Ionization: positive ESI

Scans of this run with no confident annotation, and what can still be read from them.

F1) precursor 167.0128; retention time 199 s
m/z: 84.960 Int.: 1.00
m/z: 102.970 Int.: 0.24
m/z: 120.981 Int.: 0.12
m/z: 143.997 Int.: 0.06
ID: Likely inorganic or metal-containing ion. Estimated probability 0.80.

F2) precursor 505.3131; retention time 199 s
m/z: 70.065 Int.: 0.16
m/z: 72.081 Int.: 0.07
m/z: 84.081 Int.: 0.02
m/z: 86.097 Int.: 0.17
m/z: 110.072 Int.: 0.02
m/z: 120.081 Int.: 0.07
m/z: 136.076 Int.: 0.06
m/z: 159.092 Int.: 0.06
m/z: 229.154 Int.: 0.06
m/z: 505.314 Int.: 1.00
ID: By mass alone: 159.092 C10H11N2+, 136.076 C8H10NO+, 120.081 C8H10N+, 110.072 C5H8N3+, 86.097 C5H12N+, 84.081 C5H10N+, 72.081 C4H10N+, 70.065 C4H8N+. Commonly read as 159.092 (tryptophan immonium), 136.076 (tyrosine immonium), 120.081 (phenylalanine immonium), though other structures fit.

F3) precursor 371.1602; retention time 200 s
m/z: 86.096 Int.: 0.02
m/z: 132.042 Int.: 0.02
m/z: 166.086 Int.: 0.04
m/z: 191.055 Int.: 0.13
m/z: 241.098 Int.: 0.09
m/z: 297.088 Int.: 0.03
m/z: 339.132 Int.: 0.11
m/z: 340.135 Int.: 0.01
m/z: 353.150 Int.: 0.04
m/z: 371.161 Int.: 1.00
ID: Precursor loses H2O to 353.150. By mass alone: 86.096 C5H12N+.

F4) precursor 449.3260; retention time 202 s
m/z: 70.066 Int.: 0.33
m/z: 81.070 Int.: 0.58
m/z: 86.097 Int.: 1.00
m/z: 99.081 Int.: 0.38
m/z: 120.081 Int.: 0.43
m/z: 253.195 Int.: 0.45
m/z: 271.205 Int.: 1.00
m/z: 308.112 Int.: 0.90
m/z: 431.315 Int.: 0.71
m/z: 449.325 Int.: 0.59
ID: Precursor loses H2O to 431.315. By mass alone: 120.081 C8H10N+, 99.081 C6H11O+, 86.097 C5H12N+, 81.070 C6H9+, 70.066 C4H8N+. Commonly read as 120.081 (phenylalanine immonium), 86.097 (leucine or isoleucine immonium), 70.066 (proline immonium), though other structures fit.

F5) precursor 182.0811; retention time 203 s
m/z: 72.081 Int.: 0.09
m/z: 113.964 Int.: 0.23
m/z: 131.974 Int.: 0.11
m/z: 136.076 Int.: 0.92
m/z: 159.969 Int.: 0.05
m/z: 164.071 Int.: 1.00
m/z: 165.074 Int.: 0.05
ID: Ion C9H12NO3+, likely [M+H]+ of C9H11NO3; structure open. Estimated probability 0.90.
Annotated peaks: m/z 136.076 C8H10NO+ | m/z 164.071 C9H10NO2+

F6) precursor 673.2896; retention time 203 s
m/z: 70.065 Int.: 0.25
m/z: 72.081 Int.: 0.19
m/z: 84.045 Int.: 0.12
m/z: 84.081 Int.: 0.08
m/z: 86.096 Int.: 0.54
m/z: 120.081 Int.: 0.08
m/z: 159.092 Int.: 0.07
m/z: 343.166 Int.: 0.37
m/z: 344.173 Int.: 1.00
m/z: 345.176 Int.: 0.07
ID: By mass alone: 159.092 C10H11N2+, 120.081 C8H10N+, 86.096 C5H12N+, 84.081 C5H10N+, 84.045 C4H6NO+, 72.081 C4H10N+, 70.065 C4H8N+. Commonly read as 86.096 (leucine or isoleucine immonium), 70.065 (proline immonium), though other structures fit.

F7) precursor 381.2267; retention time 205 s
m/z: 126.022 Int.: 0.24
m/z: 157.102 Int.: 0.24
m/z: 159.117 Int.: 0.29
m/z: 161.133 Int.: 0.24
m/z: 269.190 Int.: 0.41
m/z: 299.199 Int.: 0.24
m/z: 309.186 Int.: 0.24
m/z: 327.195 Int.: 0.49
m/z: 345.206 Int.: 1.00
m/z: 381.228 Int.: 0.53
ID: Precursor loses 2 H2O to 345.206, 3 H2O to 327.195. By mass alone: 161.133 C12H17+, 159.117 C12H15+, 157.102 C12H13+.

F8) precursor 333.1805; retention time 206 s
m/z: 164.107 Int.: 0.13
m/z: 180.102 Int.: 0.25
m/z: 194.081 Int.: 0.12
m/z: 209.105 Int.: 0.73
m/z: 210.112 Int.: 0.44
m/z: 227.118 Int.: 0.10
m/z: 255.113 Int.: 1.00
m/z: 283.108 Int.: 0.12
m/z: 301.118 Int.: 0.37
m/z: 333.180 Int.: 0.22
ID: Ranked ion formulas (unconfirmed): C18H25N2O4+ 0.34. By mass alone: 164.107 C10H14NO+.

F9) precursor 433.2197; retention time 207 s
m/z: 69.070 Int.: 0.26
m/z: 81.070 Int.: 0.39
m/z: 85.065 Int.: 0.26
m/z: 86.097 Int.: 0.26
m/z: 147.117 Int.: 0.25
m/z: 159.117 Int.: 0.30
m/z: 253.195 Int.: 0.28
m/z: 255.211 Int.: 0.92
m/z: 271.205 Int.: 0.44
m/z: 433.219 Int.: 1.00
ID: By mass alone: 159.117 C12H15+, 147.117 C11H15+, 86.097 C5H12N+, 85.065 C5H9O+, 81.070 C6H9+, 69.070 C5H9+. Commonly read as 86.097 (leucine or isoleucine immonium), though other structures fit.

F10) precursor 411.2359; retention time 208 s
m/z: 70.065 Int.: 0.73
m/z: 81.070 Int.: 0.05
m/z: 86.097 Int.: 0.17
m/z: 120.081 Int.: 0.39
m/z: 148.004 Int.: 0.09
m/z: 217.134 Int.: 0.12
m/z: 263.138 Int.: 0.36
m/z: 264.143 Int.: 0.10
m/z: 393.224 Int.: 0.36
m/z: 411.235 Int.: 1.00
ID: Precursor loses H2O to 393.224. By mass alone: 120.081 C8H10N+, 86.097 C5H12N+, 81.070 C6H9+, 70.065 C4H8N+. Commonly read as 120.081 (phenylalanine immonium), 86.097 (leucine or isoleucine immonium), 70.065 (proline immonium), though other structures fit.

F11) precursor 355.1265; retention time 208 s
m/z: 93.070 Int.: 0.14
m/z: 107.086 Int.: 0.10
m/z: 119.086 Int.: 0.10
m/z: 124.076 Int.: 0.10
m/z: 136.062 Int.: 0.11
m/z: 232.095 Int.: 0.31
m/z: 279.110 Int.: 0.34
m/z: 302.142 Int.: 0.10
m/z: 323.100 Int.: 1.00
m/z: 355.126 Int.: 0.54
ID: Ion C17H20N2NaO5+, likely [M+Na]+ of C17H20N2O5; structure open. This ion alone may not settle the call. Estimated probability 0.75.
Annotated peaks: m/z 93.070 C7H9+ | m/z 107.086 C8H11+ | m/z 119.086 C9H11+ | m/z 124.076 C7H10NO+ | m/z 232.095 C11H15NNaO3+ | m/z 279.110 C15H16N2NaO2+ | m/z 323.100 C16H16N2NaO4+ | m/z 355.126 precursor

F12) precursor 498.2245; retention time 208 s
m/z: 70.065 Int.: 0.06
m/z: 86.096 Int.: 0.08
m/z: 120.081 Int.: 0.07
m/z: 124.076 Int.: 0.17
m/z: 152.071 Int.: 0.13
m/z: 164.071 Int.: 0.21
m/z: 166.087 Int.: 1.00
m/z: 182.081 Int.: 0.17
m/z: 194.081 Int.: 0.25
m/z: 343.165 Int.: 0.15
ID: By mass alone: 152.071 C8H10NO2+, 124.076 C7H10NO+, 120.081 C8H10N+, 86.096 C5H12N+, 70.065 C4H8N+.

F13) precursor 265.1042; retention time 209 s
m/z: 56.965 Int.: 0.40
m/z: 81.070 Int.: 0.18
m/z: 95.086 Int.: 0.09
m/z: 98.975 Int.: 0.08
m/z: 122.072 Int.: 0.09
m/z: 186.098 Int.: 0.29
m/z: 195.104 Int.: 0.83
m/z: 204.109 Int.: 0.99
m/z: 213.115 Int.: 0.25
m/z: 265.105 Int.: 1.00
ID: Best ion formula, uncertain: C12H18NaO5+. This ion alone may not settle the call. Some main peaks are unassigned, so the spectrum may be mixed.

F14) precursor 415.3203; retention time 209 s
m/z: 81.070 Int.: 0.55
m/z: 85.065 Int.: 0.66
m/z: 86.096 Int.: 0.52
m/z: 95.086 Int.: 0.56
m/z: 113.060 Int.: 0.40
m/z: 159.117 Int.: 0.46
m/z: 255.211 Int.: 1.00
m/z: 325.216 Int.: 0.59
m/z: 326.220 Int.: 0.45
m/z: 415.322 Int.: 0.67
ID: By mass alone: 159.117 C12H15+, 113.060 C6H9O2+, 95.086 C7H11+, 86.096 C5H12N+, 85.065 C5H9O+, 81.070 C6H9+. Commonly read as 86.096 (leucine or isoleucine immonium), though other structures fit.

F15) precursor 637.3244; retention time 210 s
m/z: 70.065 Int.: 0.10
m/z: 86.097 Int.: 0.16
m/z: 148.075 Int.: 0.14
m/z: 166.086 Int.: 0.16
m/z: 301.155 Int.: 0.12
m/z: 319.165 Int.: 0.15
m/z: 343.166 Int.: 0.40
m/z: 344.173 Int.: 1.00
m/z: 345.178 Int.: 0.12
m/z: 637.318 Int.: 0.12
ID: By mass alone: 86.097 C5H12N+, 70.065 C4H8N+. Commonly read as 86.097 (leucine or isoleucine immonium), though other structures fit.
